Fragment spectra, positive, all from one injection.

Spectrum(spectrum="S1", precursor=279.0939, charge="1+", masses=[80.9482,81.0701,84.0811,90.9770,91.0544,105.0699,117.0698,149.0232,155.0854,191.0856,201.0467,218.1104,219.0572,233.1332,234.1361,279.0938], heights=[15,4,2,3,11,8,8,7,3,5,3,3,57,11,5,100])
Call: Best ion formula, uncertain: C18H16OP+. It comes off at 245 s.

Spectrum(spectrum="S2", precursor=393.3096, charge="1+", masses=[126.0528,155.1838,192.8383,205.7877,268.2639,290.2458,335.3036,393.3089], heights=[29,4,5,5,14,25,35,100], ion=["C4H9NNaO2+","","","","C17H34NO+ (C4H8NNaO2 lost)","C17H33NNaO+ (C4H9NO2 lost)","C19H40N2NaO+ (C2H2O2 lost)","C21H42N2NaO3+ precursor"])
Call: Likely Myristamidopropyl betaine, CCCCCCCCCCCCCC(=O)NCCC[N+](C)(C)CC(=O)[O-] or a close isomer (C21H42N2O3, [M+Na]+). Estimated probability 0.74. It comes off at 322 s.
Structure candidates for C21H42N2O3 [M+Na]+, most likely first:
0.74 Myristamidopropyl betaine, CCCCCCCCCCCCCC(=O)NCCC[N+](C)(C)CC(=O)[O-]
0.26 not listed

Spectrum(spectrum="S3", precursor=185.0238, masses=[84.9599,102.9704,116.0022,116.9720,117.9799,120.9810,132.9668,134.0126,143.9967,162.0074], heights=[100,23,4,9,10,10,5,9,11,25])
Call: Reads as calcium adduct ion (CaC5H9N2O3+). Estimated probability 0.93. It comes off at 239 s.

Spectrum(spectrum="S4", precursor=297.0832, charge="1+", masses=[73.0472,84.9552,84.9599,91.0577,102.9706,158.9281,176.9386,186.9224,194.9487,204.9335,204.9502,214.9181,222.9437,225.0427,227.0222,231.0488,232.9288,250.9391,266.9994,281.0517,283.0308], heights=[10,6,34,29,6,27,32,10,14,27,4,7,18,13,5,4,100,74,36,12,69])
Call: Reads as iron adduct ion (FeC10H25O4S+). Estimated probability 0.56. It comes off at 353 s.

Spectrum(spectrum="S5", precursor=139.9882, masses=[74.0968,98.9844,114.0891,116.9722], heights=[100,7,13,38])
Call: Reads as inorganic or metal-containing ion. A better scan would help confirm this. Estimated probability 0.78. It comes off at 371 s.

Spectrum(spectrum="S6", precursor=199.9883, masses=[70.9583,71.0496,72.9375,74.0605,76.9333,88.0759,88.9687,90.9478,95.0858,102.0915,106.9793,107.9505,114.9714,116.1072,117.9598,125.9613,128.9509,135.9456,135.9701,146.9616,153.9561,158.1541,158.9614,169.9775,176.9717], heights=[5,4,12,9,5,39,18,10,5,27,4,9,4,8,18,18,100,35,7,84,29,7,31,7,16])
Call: Reads as inorganic or metal-containing ion. Estimated probability 0.80. It comes off at 367 s.

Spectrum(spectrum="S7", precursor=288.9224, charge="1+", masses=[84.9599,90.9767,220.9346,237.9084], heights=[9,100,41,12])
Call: Reads as inorganic or metal-containing ion. Estimated probability 0.80. It comes off at 348 s.

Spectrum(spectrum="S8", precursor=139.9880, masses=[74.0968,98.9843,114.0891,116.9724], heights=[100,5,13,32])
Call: Reads as inorganic or metal-containing ion. A better scan would help confirm this. Estimated probability 0.78. It comes off at 270 s.

Spectrum(spectrum="S9", precursor=365.2782, charge="1+", masses=[109.1011,126.0526,183.1740,240.2325,262.2144,307.2720,365.2777], heights=[2,34,2,30,31,40,100], ion=["C8H13+","C4H9NNaO2+","C12H23O+ (C7H15N2NaO2 lost)","C15H30NO+ (C4H8NNaO2 lost)","C15H29NNaO+ (C4H9NO2 lost)","C17H36N2NaO+ (C2H2O2 lost)","C19H38N2NaO3+ precursor"])
Call: Likely Lauramidopropyl betaine, CCCCCCCCCCCC(=O)NCCC[N+](C)(C)CC(=O)[O-] or a close isomer (C19H38N2O3, [M+Na]+). Estimated probability 0.70. It comes off at 259 s.
Structure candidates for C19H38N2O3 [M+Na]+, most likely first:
0.70 Lauramidopropyl betaine, CCCCCCCCCCCC(=O)NCCC[N+](C)(C)CC(=O)[O-]
0.30 not listed

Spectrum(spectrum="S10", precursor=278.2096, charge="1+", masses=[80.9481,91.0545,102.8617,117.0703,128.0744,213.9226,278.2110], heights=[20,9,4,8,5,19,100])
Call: No confident match or formula. It comes off at 311 s.

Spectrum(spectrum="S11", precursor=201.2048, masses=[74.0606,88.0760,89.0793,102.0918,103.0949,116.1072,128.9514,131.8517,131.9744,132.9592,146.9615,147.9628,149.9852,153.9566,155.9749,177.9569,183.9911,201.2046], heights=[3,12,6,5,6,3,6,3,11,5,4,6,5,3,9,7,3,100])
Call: Best ion formula, uncertain: C12H26NO+. What was isolated is the M+1 isotope of that ion. It comes off at 369 s.

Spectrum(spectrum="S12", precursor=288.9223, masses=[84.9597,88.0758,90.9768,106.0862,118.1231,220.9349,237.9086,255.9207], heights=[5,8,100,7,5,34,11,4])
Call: Reads as inorganic or metal-containing ion. Estimated probability 0.80. It comes off at 275 s.

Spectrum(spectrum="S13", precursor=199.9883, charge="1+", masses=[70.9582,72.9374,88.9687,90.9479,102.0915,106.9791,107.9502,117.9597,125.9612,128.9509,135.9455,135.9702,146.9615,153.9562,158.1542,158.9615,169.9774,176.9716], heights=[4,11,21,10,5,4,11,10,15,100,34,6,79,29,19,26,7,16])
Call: Reads as inorganic or metal-containing ion. Estimated probability 0.80. It comes off at 252 s.

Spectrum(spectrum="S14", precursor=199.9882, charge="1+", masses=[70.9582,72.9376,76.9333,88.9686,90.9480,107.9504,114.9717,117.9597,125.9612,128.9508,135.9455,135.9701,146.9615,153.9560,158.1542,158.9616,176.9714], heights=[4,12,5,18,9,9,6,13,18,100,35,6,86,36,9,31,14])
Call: Reads as inorganic or metal-containing ion. Estimated probability 0.80. It comes off at 309 s.

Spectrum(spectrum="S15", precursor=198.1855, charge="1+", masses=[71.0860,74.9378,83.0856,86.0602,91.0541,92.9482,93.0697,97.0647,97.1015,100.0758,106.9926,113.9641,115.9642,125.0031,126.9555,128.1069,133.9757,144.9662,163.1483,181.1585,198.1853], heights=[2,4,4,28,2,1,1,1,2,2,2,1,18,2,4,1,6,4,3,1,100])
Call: Best ion formula, uncertain: C12H24NO+. This spectrum alone may not be enough to confirm it. It comes off at 318 s.

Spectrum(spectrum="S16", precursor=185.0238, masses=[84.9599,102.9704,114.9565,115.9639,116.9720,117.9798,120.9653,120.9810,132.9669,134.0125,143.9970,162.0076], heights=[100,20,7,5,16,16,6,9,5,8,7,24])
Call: Reads as calcium adduct ion (CaC5H9N2O3+). Estimated probability 0.93. It comes off at 373 s.

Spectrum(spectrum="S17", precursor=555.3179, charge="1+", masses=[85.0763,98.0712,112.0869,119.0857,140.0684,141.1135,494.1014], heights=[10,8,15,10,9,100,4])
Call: Small ions: 141.1135 C6H13N4+, 119.0857 C9H11+, 112.0869 C5H10N3+, 98.0712 C4H8N3+, 85.0763 C4H9N2+. It comes off at 320 s.

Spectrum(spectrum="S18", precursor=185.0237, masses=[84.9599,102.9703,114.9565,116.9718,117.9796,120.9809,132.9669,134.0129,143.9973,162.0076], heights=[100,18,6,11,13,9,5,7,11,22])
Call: Reads as calcium adduct ion (CaC5H9N2O3+). Estimated probability 0.93. It comes off at 313 s.

Spectrum(spectrum="S19", precursor=209.1904, charge="1+", masses=[83.0498,83.0858,84.9599,85.0643,85.1012,85.9633,93.0697,95.0856,95.0907,97.0651,102.9705,107.0858,109.1015,111.0806,117.9598,120.9798,121.1010,125.0963,135.1168,135.9699,143.9970,145.0005,153.1272,191.1793,192.1063,203.9384,209.1902], heights=[6,18,88,5,15,18,7,27,4,7,15,24,18,7,19,4,9,25,20,11,19,8,28,6,5,7,100], ion=["C5H7O+ (C9H18 lost)","C6H11+ (C8H14O lost)","","C5H9O+ (C9H16 lost)","C6H13+ (C8H12O lost)","","C7H9+ (C7H16O lost)","C7H11+ (C7H14O lost)","","C6H9O+ (C8H16 lost)","","C8H11+ (C6H14O lost)","C8H13+ (C6H12O lost)","C7H11O+ (C7H14 lost)","","","C9H13+ (C5H12O lost)","C8H13O+ (C6H12 lost)","C10H15+ (C4H10O lost)","","","","C10H17O+ (C4H8 lost)","C14H23+ (H2O lost)","","","C14H25O+ precursor"])
Call: The ion is C14H25O+. Estimated probability 0.97. It comes off at 302 s.
Structure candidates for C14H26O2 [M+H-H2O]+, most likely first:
0.30 2,4,7,9-Tetramethyl-5-decyne-4,7-diol, CC(C)CC(C)(O)C#CC(C)(O)CC(C)C
0.70 not listed

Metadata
Instrument: Q Exactive
Study design: Benchmark dataset of mixtures of four extracts (human serum reference material, two human fecal samples, tomato seedling) combined at defined ratios. Runs were acquired on a Q Exactive under three chromatographic conditions to test ordination methods on gradients of sample proportions.
Method: C18 chromatography, positive mode, Q Exactive
Run type: blank
Dataset: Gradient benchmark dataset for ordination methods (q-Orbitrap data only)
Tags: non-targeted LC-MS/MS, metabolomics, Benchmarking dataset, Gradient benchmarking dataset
